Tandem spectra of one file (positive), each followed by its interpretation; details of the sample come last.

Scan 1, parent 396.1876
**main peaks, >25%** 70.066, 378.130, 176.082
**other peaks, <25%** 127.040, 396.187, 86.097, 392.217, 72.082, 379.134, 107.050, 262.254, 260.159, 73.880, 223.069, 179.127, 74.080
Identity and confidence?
Neutral losses: C12H20O10 to 72.082. Fragments with one fitting formula: 127.040 C6H7O3+, 107.050 C7H7O+, 86.097 C5H12N+, 70.066 C4H8N+. Often a marker: 86.097 (leucine or isoleucine immonium), 70.066 (proline immonium); isomers are possible. tR 145 s.

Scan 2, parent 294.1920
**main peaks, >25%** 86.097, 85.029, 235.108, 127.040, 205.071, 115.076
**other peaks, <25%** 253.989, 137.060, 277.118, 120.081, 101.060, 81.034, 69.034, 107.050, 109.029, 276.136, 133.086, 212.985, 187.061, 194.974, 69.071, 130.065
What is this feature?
Fragments with one fitting formula: 115.076 C6H11O2+, 101.060 C5H9O2+, 86.097 C5H12N+, 85.029 C4H5O2+, 81.034 C5H5O+, 69.071 C5H9+, 69.034 C4H5O+. Often a marker: 86.097 (leucine or isoleucine immonium); isomers are possible. tR 160 s.

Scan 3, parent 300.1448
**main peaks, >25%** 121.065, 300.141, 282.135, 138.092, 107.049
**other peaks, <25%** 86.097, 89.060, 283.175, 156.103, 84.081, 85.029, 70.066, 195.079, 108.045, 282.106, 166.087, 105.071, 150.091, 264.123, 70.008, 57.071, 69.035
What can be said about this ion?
Neutral losses: H2O to 282.135, C6H10O5 to 138.092. Fragments with one fitting formula: 166.087 C9H12NO2+, 156.103 C8H14NO2+, 121.065 C8H9O+, 108.045 C6H6NO+, 107.049 C7H7O+, 89.060 C4H9O2+, 86.097 C5H12N+, 85.029 C4H5O2+, 84.081 C5H10N+, 70.066 C4H8N+, 57.071 C4H9+. Often a marker: 89.060 (polyethylene glycol unit), 86.097 (leucine or isoleucine immonium); isomers are possible. tR 122 s.

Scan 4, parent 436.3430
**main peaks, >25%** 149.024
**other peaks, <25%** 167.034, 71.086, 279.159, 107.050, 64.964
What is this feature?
Ion C26H46NO4+, likely [M+NH4]+ of C26H42O4; structure open. Likely class: Benzene and substituted derivatives. tR 148 s.
Structure candidates for C26H42O4 [M+NH4]+, most likely first: Dinonyl phthalate, CCCCCCCCCOC(=O)c1ccccc1C(=O)OCCCCCCCCC (0.11); Octyl decyl phthalate, CCCCCCCCCCOC(=O)c1ccccc1C(=O)OCCCCCCCC (0.05); 1-O-heptyl 2-O-undecyl benzene-1,2-dicarboxylate, CCCCCCCCCCCOC(=O)c1ccccc1C(=O)OCCCCCCC (0.04); bis(2-ethylheptyl) benzene-1,2-dicarboxylate, CCCCCC(CC)COC(=O)c1ccccc1C(=O)OCC(CC)CCCCC (0.03); not listed (0.77)
Annotated peaks: 167.034 C8H7O4+; 149.024 C8H5O3+; 107.050 C7H7O+; 71.086 C5H11+

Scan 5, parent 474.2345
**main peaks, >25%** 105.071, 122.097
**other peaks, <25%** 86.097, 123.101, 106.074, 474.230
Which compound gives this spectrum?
Fragments with one fitting formula: 122.097 C8H12N+, 105.071 C8H9+, 86.097 C5H12N+. tR 129 s.

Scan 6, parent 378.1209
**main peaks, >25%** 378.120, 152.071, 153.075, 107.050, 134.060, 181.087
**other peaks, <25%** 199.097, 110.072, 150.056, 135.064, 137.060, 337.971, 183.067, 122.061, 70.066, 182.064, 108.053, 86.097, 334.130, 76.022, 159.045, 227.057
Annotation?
Fragments with one fitting formula: 152.071 C8H10NO2+, 134.060 C8H8NO+, 122.061 C7H8NO+, 110.072 C5H8N3+, 107.050 C7H7O+, 86.097 C5H12N+, 70.066 C4H8N+. Often a marker: 110.072 (histidine immonium); isomers are possible. tR 134 s.

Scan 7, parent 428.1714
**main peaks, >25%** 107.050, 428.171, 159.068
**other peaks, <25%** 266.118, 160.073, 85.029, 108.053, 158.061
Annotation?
Ion C23H26NO7+, likely [M+H]+ of C23H25NO7; structure open. tR 171 s.
Annotated peaks: 428.171 C23H26NO7+ (precursor); 266.118 C17H16NO2+; 159.068 C10H9NO+•; 158.061 C10H8NO+; 107.050 C7H7O+; 85.029 C4H5O2+

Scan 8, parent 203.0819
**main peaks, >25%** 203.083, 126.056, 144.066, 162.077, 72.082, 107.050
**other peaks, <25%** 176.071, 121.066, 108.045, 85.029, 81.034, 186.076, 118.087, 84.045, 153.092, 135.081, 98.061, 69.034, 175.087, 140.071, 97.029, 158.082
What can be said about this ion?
Best ion formula, uncertain: C11H11N2O2+. tR 176 s.
Annotated peaks: 203.083 C11H11N2O2+ (precursor); 176.071 C10H10NO2+ (loss of HCN); 175.087 C10H11N2O+ (loss of CO); 135.081 C9H11O+ (loss of C2N2O); 126.056 C6H8NO2+ (loss of C5H3N); 121.066 C8H9O+ (loss of C3H2N2O); 108.045 C6H6NO+ (loss of C5H5NO); 107.050 C7H7O+ (loss of C4H4N2O); 98.061 C5H8NO+; 97.029 C5H5O2+; 85.029 C4H5O2+; 84.045 C4H6NO+; 81.034 C5H5O+; 69.034 C4H5O+

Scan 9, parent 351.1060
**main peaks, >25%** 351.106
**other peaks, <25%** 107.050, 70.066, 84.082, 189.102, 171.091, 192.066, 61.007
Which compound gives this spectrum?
Fragments with one fitting formula: 107.050 C7H7O+, 84.082 C5H10N+, 70.066 C4H8N+. Often a marker: 84.082 (lysine or pipecolate immonium), 70.066 (proline immonium); isomers are possible. tR 171 s.

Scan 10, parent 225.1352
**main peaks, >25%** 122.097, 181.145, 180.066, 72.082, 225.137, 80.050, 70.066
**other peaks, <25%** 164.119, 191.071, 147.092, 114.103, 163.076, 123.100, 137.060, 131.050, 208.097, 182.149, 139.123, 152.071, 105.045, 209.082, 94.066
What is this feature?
Best ion formula, uncertain: C10H17N4O2+. The call may need more than this one scan. tR 118 s.
Annotated peaks: 225.137 C10H17N4O2+ (precursor); 181.145 C9H17N4+ (loss of CO2); 164.119 C9H14N3+ (loss of CH3NO2); 152.071 C8H10NO2+ (loss of C2H7N3); 147.092 C9H11N2+ (loss of CH6N2O2); 139.123 C8H15N2+ (loss of C2H2N2O2); 137.060 C8H9O2+ (loss of C2H8N4); 122.097 C8H12N+; 114.103 C5H12N3+; 105.045 C6H5N2+; 94.066 C6H8N+; 80.050 C5H6N+; 72.082 C4H10N+; 70.066 C4H8N+

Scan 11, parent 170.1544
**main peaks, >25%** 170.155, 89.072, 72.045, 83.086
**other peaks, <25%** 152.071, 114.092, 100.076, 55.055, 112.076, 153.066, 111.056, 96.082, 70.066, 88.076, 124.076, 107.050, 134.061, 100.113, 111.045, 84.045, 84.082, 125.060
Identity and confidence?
Ion C10H20NO+, likely [M+H]+ of C10H19NO; structure open. tR 126 s.
Annotated peaks: 170.155 C10H20NO+ (precursor); 114.092 C6H12NO+ (loss of C4H8); 112.076 C6H10NO+ (loss of C4H10); 100.113 C6H14N+ (loss of C4H6O); 100.076 C5H10NO+ (loss of C5H10); 96.082 C6H10N+ (loss of C4H10O); 88.076 C4H10NO+ (loss of C6H10); 84.082 C5H10N+ (loss of C5H10O); 84.045 C4H6NO+ (loss of C6H14); 83.086 C6H11+ (loss of C4H9NO); 72.045 C3H6NO+ (loss of C7H14); 70.066 C4H8N+; 55.055 C4H7+

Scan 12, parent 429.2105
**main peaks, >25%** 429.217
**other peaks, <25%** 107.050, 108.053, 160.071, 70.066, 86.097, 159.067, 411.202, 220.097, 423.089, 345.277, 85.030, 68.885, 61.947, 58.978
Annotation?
Neutral losses: H2O to 411.202. Fragments with one fitting formula: 159.067 C8H7N4+, 107.050 C7H7O+, 86.097 C5H12N+, 70.066 C4H8N+. Often a marker: 86.097 (leucine or isoleucine immonium), 70.066 (proline immonium); isomers are possible. Tentative formulas, best first: C17H29N6O7+ (score 0.17, explains 58%). tR 169 s.

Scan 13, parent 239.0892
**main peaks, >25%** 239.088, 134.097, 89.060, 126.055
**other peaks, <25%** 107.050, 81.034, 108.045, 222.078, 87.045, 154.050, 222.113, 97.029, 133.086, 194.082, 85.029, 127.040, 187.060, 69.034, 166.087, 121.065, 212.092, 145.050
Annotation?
Fragments with one fitting formula: 134.097 C9H12N+, 133.086 C6H13O3+, 127.040 C6H7O3+, 108.045 C6H6NO+, 97.029 C5H5O2+, 89.060 C4H9O2+, 87.045 C4H7O2+, 85.029 C4H5O2+, 81.034 C5H5O+, 69.034 C4H5O+. Often a marker: 133.086 (polyethylene glycol unit), 89.060 (polyethylene glycol unit); isomers are possible. tR 170 s.

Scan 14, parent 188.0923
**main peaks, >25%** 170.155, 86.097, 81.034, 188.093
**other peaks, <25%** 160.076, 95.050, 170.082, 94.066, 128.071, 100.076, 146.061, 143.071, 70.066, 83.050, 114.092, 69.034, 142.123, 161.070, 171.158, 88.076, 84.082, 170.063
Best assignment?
Ion formula C8H14NO4+; adduct and structure open. tR 124 s.
Annotated peaks: 188.093 C8H14NO4+ (precursor); 170.082 C8H12NO3+ (loss of H2O); 143.071 C7H11O3+ (loss of CH3NO); 128.071 C6H10NO2+ (loss of C2H4O2); 114.092 C6H12NO+ (loss of C2H2O3); 100.076 C5H10NO+ (loss of C3H4O3); 95.050 C6H7O+ (loss of C2H7NO3); 94.066 C6H8N+ (loss of C2H6O4); 88.076 C4H10NO+; 86.097 C5H12N+; 84.082 C5H10N+; 83.050 C5H7O+; 81.034 C5H5O+; 70.066 C4H8N+; 69.034 C4H5O+

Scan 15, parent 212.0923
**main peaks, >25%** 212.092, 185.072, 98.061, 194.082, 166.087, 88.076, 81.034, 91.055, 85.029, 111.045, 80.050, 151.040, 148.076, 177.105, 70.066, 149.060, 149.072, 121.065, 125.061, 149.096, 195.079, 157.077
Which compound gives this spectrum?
Neutral losses: H2O to 194.082, CH2O2 to 166.087, CH2O2 + H2O to 148.076, C5H8O4 to 80.050. Fragments with one fitting formula: 157.077 C10H9N2+, 149.096 C10H13O+, 125.061 C7H9O2+, 121.065 C8H9O+, 111.045 C6H7O2+, 98.061 C5H8NO+, 91.055 C7H7+, 88.076 C4H10NO+, 85.029 C4H5O2+, 81.034 C5H5O+, 80.050 C5H6N+, 70.066 C4H8N+. Often a marker: 91.055 (benzyl or tropylium), 70.066 (proline immonium); isomers are possible. tR 159 s.

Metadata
Organism or sample type: Cyrtopodium glutiniferum
Instrument: Q Exactive Plus
Preparation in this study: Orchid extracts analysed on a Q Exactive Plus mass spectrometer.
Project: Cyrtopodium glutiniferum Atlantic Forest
